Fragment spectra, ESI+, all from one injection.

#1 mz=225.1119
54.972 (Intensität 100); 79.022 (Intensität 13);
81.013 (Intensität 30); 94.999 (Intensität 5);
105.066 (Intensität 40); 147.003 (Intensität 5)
Best ion formula, uncertain: C12H17O4+. This scan alone may not settle the call. Observed at 53.6 min.

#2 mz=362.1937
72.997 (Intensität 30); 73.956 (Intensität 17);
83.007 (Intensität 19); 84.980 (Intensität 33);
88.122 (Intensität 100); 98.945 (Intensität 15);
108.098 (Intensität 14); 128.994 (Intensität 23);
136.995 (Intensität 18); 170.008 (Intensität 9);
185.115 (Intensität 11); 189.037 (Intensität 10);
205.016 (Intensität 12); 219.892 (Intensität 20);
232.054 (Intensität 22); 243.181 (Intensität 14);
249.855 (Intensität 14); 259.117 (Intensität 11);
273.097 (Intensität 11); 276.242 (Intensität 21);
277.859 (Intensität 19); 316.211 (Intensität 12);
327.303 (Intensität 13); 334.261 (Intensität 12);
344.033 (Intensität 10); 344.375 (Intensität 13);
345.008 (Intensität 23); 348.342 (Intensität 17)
Unknown. Observed at 53.6 min.

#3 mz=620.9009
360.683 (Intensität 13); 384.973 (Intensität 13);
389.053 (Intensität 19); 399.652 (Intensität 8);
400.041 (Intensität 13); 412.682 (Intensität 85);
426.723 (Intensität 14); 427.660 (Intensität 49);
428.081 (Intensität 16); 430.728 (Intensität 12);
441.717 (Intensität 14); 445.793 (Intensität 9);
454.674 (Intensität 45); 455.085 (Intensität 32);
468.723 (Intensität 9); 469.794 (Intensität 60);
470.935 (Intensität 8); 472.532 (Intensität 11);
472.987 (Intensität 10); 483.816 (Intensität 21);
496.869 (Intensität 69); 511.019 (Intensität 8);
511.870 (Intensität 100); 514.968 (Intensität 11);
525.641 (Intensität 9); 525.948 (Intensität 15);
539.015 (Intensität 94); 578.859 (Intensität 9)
Reads as inorganic or metal-containing ion. Confidence 0.65. Observed at 53.6 min.

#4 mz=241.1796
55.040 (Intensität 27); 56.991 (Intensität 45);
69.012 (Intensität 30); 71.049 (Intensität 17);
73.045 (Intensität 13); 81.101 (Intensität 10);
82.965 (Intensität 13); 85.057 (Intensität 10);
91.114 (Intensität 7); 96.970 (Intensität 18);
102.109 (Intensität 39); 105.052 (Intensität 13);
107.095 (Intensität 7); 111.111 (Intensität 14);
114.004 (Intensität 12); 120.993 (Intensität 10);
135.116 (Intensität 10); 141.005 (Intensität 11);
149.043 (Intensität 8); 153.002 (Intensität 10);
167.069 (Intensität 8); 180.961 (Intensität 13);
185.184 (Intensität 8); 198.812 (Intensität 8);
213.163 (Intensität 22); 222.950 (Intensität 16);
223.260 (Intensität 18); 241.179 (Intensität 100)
Not annotated. Observed at 53.6 min.

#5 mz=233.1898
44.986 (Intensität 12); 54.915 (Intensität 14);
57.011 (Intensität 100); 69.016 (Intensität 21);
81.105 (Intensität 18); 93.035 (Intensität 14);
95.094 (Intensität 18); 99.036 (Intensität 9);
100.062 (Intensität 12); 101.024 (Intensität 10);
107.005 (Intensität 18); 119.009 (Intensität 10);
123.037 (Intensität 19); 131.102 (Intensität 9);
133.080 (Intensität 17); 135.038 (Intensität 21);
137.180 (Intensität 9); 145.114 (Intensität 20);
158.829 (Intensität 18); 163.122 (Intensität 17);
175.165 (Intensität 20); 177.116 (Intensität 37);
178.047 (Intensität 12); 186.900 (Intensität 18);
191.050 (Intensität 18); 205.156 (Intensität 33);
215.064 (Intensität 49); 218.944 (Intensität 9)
No confident match or formula. Observed at 53.6 min.

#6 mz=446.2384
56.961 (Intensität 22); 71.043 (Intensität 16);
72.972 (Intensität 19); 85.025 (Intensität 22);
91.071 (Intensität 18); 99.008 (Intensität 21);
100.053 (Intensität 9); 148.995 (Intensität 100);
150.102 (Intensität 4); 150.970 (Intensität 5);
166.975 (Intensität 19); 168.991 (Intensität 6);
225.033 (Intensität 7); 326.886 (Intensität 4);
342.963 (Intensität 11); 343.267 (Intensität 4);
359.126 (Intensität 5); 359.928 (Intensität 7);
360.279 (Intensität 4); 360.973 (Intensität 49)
Best ion formula, uncertain: C21H36NO9+. Much of the strong signal is not assigned to this ion. Observed at 53.6 min.

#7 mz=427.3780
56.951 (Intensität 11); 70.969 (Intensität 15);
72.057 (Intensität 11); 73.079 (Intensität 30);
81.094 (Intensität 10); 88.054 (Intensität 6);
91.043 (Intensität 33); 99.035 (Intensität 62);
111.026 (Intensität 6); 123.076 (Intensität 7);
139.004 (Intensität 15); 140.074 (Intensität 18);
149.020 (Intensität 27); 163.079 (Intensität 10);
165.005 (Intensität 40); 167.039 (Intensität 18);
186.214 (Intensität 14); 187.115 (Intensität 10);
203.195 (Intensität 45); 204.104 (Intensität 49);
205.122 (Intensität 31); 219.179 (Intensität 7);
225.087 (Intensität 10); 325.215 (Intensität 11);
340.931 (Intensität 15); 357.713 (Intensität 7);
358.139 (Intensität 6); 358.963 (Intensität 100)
The ion is C26H51O4+. This scan alone may not settle the call. Much of the strong signal is not assigned to this ion. Observed at 53.6 min.

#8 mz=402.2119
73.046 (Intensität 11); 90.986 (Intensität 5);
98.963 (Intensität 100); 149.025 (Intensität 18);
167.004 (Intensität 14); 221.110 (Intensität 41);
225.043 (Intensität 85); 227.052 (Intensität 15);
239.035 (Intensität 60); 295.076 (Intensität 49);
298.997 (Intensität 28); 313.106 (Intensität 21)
Reads as siloxane background ion. This scan alone may not settle the call. Confidence 0.93. Observed at 53.6 min.

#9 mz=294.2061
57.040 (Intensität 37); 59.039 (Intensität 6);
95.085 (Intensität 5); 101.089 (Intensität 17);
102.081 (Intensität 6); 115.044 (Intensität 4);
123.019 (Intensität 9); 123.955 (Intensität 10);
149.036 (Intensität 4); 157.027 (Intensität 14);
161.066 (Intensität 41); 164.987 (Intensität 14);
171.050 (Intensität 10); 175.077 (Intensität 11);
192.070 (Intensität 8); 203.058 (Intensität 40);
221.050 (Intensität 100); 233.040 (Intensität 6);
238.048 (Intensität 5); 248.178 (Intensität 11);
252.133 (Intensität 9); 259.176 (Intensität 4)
Best ion formula, uncertain: C17H28NO3+. Much of the strong signal is not assigned to this ion. Observed at 53.6 min.

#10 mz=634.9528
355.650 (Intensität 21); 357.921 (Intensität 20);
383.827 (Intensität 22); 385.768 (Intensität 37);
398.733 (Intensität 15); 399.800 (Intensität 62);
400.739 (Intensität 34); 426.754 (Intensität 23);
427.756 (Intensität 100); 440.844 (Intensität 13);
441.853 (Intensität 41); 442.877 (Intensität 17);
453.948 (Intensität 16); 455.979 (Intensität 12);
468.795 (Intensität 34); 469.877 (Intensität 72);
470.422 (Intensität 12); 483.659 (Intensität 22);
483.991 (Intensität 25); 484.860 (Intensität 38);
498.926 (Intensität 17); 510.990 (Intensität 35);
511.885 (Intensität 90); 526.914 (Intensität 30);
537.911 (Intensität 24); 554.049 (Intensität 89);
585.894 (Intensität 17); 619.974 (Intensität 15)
Reads as inorganic or metal-containing ion. Confidence 0.65. Observed at 53.6 min.

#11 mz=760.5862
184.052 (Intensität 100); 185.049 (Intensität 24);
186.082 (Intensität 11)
Likely the lipid PC 34:1 (C42H82NO8P, [M+H]+). This scan alone may not settle the call. Confidence 0.83. Observed at 53.6 min.

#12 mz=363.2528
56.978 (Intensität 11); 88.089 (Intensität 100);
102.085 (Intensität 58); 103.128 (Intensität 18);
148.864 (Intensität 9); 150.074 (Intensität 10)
Best ion formula, uncertain: C22H35O4+. This scan alone may not settle the call. Observed at 53.6 min.

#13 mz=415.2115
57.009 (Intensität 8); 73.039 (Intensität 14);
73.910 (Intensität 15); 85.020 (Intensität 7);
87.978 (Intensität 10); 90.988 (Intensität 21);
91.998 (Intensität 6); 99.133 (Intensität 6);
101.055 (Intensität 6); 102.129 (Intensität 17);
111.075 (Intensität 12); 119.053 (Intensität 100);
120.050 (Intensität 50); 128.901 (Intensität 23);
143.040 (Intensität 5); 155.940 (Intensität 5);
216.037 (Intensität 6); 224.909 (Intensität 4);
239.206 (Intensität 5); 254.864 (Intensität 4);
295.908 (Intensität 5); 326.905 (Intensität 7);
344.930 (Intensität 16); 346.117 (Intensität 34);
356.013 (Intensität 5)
Best ion formula, uncertain: C24H31O6+. This scan alone may not settle the call. Much of the strong signal is not assigned to this ion. Observed at 53.6 min.

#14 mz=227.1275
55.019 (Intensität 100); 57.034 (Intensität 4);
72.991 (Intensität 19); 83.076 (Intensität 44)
The ion is C12H19O4+. This scan alone may not settle the call. Observed at 53.6 min.

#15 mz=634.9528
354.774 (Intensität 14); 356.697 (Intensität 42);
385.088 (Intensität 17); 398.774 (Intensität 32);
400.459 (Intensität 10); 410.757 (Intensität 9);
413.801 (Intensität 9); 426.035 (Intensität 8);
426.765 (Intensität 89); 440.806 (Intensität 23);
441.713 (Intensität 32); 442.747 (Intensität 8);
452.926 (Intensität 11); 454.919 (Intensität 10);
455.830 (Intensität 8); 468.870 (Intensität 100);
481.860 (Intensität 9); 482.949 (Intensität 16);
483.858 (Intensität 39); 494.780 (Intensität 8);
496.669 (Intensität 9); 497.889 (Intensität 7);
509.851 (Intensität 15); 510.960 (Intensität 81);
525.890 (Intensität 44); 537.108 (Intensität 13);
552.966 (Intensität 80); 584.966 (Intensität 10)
Reads as inorganic or metal-containing ion. Confidence 0.65. Observed at 53.6 min.

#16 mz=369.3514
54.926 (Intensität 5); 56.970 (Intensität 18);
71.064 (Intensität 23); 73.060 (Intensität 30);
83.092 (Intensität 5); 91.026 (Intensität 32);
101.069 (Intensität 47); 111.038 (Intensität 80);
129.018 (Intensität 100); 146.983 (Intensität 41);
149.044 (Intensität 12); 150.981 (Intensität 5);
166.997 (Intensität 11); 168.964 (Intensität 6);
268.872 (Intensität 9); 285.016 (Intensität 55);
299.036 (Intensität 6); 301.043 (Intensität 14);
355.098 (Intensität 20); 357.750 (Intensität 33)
No confident match or formula. Observed at 53.6 min.

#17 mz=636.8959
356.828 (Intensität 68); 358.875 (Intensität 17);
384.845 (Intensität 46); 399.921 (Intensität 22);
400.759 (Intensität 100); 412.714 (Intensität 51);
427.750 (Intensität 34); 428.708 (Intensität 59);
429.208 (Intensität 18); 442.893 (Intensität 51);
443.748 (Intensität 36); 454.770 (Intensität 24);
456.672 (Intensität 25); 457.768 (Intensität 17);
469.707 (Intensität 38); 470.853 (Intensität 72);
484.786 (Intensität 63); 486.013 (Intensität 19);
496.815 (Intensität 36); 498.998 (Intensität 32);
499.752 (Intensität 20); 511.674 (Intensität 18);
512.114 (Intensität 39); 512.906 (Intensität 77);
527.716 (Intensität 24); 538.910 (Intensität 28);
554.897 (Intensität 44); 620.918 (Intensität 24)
Reads as inorganic or metal-containing ion. Confidence 0.65. Observed at 53.6 min.

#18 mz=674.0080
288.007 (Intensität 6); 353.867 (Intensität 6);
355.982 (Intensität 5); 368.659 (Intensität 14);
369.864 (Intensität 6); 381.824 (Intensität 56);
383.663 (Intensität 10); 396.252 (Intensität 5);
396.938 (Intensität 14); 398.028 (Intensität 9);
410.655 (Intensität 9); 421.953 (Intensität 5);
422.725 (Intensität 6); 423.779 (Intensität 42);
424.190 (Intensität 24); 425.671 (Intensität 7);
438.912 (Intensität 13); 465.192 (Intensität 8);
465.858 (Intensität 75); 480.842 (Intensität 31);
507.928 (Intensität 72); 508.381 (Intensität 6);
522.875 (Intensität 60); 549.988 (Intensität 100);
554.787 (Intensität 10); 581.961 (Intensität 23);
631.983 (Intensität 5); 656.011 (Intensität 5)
Reads as inorganic or metal-containing ion. Confidence 0.65. Observed at 53.6 min.

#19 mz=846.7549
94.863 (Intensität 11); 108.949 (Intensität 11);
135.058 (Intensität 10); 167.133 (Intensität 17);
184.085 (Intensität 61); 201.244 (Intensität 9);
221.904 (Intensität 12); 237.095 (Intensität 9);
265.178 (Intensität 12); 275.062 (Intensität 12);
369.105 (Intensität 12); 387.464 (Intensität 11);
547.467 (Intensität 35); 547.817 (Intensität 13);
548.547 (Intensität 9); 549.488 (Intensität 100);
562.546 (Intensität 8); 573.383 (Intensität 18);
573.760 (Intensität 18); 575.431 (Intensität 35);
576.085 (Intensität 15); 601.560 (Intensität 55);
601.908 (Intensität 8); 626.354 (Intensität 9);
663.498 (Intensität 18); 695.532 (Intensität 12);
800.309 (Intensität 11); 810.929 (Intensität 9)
The ion is C53H100NO6+. Much of the strong signal is not assigned to this ion. Observed at 53.6 min.

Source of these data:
Species: Homo sapiens
Acquired on: Orbitrap Eclipse
Study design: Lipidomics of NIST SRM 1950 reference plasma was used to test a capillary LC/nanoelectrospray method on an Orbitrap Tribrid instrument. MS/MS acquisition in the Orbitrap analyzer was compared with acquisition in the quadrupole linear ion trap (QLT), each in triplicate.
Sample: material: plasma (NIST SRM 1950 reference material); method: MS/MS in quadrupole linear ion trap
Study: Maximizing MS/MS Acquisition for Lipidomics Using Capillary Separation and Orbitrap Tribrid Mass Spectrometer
